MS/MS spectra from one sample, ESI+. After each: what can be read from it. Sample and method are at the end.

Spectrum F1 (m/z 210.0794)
88.0760 : 64 = C4H10NO+; 106.0864 : 397 = C4H12NO2+; 109.9576 : 42; 110.9354 : 57; 111.0927 : 52; 118.0864 : 116 = C5H12NO2+ (loss of C2H4O2S); 150.0915 : 51; 167.1544 : 115; 168.0296 : 70; 210.0789 : 1000 = C7H16NO4S+ precursor
Result: Best ion formula, uncertain: C7H16NO4S+. A better scan would help confirm this. Confidence 0.78. The spectrum may be mixed. It comes off at 9 s. CE 25.
Possible structures (probability): 3-[bis(2-hydroxyethyl)amino]propane-1-sulfonic acid, O=S(=O)(O)CCCN(CCO)CCO as [M+H-H2O]+ (0.18); 2-[bis(2-hydroxyethyl)amino]-3-sulfanylpropanoic acid, O=C(O)C(CS)N(CCO)CCO as [M+H]+ (0.07); other (0.75)

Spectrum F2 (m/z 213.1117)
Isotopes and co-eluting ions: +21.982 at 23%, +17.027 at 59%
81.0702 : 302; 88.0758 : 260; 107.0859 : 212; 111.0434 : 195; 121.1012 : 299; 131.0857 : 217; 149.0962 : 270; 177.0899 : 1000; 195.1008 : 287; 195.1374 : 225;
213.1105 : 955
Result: Neutral losses: H2O to 195.1008, CH2O2 + H2O to 149.0962, C5H8O4 to 81.0702. By mass alone: 149.0962 C10H13O+, 121.1012 C9H13+, 107.0859 C8H11+, 88.0758 C4H10NO+, 81.0702 C6H9+. It comes off at 10 s. CE 25.

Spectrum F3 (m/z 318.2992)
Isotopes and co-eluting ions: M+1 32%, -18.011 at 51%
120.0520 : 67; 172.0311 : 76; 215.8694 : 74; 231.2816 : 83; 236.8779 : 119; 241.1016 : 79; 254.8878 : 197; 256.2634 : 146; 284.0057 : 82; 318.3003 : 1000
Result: Composition C18H40NO3+; not identified further. A better scan would help confirm this. It comes off at 10 s. CE 25.

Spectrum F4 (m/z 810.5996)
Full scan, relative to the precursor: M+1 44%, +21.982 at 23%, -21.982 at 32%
139.5882 : 38; 151.5834 : 40; 184.0728 : 1000 = C5H15NO4P+; 228.6661 : 85; 238.4643 : 37; 429.0399 : 42; 810.6016 : 59 = C46H85NO8P+ precursor
Result: Ion C46H85NO8P+, likely [M+H]+ of C46H84NO8P; structure open. A better scan would help confirm this. Confidence 0.87. It comes off at 16 s. CE 25.

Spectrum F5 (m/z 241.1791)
81.0705 : 218 = C6H9+; 95.0857 : 193 = C7H11+; 102.1278 : 1000; 113.0960 : 224 = C7H13O+; 121.1013 : 224 = C9H13+; 127.1113 : 254 = C8H15O+; 163.1484 : 199 = C12H19+ (loss of C2H6O3); 168.0661 : 198; 177.1636 : 222 = C13H21+ (loss of CH2O2 + H2O); 187.1474 : 227;
205.1594 : 207 = C14H21O+ (loss of 2 H2O); 223.1320 : 206; 223.1691 : 778 = C14H23O2+ (loss of H2O); 227.8126 : 367
Result: Composition C14H25O3+; not identified further. Confidence 0.99. The spectrum may be mixed. It comes off at 17 s. CE 25.

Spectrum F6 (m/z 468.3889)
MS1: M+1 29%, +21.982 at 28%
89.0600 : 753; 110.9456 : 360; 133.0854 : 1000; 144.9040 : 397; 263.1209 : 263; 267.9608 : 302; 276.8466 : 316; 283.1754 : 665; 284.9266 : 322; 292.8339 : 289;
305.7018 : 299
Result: Ion C24H54NO7+, likely [M+NH4]+ of C24H50O7; structure open. Some main peaks are unassigned, so the spectrum may be mixed. It comes off at 18 s. CE 25.

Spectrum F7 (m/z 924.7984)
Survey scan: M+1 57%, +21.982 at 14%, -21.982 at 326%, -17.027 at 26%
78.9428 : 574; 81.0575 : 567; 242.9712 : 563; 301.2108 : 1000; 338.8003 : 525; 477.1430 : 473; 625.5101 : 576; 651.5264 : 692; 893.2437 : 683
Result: Composition C57H107NNaO6+; not identified further. This ion alone may not settle the call. It comes off at 28 s. CE 25.

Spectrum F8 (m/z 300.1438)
89.0600 : 84 = C4H9O2+; 110.9322 : 41; 133.0858 : 60 = C6H13O3+; 144.8967 : 41; 177.1118 : 58 = C8H17O4+; 265.1787 : 55; 283.1754 : 56; 300.1436 : 1000 = C14H22NO6+ precursor
Result: Best ion formula, uncertain: C14H22NO6+. The call may need more than this one scan. Confidence 0.71. The spectrum may be mixed. It comes off at 44 s. CE 25.

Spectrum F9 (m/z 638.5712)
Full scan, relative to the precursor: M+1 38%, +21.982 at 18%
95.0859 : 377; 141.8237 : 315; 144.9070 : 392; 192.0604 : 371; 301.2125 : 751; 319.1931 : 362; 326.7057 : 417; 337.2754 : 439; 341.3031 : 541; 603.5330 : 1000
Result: Composition C39H76NO5+; not identified further. It comes off at 44 s. CE 25.

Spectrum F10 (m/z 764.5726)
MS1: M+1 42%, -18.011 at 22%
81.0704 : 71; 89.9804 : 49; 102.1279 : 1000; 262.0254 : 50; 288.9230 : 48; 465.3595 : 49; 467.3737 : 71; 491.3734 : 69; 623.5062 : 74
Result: By mass alone: 102.1279 C6H16N+, 81.0704 C6H9+. It comes off at 50 s. CE 25.

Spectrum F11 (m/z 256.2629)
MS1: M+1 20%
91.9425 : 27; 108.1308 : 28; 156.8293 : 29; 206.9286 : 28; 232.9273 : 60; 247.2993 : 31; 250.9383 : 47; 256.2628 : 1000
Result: Best ion formula, uncertain: C16H34NO+. It comes off at 50 s. CE 25.

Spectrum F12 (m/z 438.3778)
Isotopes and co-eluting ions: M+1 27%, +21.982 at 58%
89.0601 : 837; 133.0860 : 669; 155.0099 : 244; 227.2104 : 616; 239.1492 : 1000 = C10H23O6+; 301.2196 : 374
Result: Ion C23H52NO6+, likely [M+NH4]+ of C23H48O6; structure open. Confidence 0.89. It comes off at 52 s. CE 25.
Possible structures for C23H48O6 [M+NH4]+ (probability): 2-[2-[2-[2-(2-tridecoxyethoxy)ethoxy]ethoxy]ethoxy]ethanol, CCCCCCCCCCCCCOCCOCCOCCOCCOCCO (0.15); CCCCCCCCCCCC(C)OCCOCCOCCOCCOCCO (in silico) (0.05); other (0.80)

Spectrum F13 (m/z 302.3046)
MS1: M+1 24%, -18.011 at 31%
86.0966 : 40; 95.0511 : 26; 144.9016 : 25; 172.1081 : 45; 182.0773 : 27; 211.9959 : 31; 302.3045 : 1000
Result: Best ion formula, uncertain: C18H40NO2+. It comes off at 55 s. CE 25.

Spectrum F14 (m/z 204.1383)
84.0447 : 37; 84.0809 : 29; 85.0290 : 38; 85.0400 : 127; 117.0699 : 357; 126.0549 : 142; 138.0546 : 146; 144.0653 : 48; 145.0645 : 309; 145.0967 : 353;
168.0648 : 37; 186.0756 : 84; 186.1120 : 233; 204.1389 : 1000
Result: Neutral losses: C3H9N to 145.0645. By mass alone: 117.0699 C9H9+, 84.0809 C5H10N+, 84.0447 C4H6NO+. The spectrum may be mixed. It comes off at 56 s. CE 25.

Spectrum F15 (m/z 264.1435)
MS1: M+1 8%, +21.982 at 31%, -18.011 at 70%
86.0968 : 86 = C5H12N+; 131.0575 : 59; 132.1018 : 43 = C6H14NO2+; 145.0645 : 44 = C10H9O+; 154.0493 : 17; 164.1068 : 24; 182.1172 : 88 = C10H16NO2+ (loss of CH6O4); 190.0704 : 33; 200.1277 : 698 = C10H18NO3+ (loss of CH2O2 + H2O); 210.1121 : 42 = C11H16NO3+ (loss of 3 H2O);
218.1381 : 274 = C10H20NO4+ (loss of CH2O2); 228.1225 : 745 = C11H18NO4+ (loss of 2 H2O); 246.1329 : 1000; 264.1407 : 48
Result: Ion C11H22NO6+, likely [M+H]+ of C11H21NO6; structure open. Class: Carboxylic acids and derivatives. Confidence 0.97. It comes off at 59 s. CE 25.
Possible structures for C11H21NO6 [M+H]+ (probability): CC(C)CC(NCC(=O)C(O)C(O)CO)C(=O)O (0.19); CC(C)CC(NCC1(O)OCC(O)C1O)C(=O)O (in silico) (0.06); other (0.75)

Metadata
Organism or sample type: Mus musculus
Instrument: Thermo Q Exactive Plus Orbitrap
Run details: material: liver; treatment: 24 h fasting, no NAC; genotype: wild type; method: positive mode, reversed phase C18; chromatography: Reversed phase; ACQUITY UPLC CSH C18 (100 x 2.1mm,1.7um)
Dataset: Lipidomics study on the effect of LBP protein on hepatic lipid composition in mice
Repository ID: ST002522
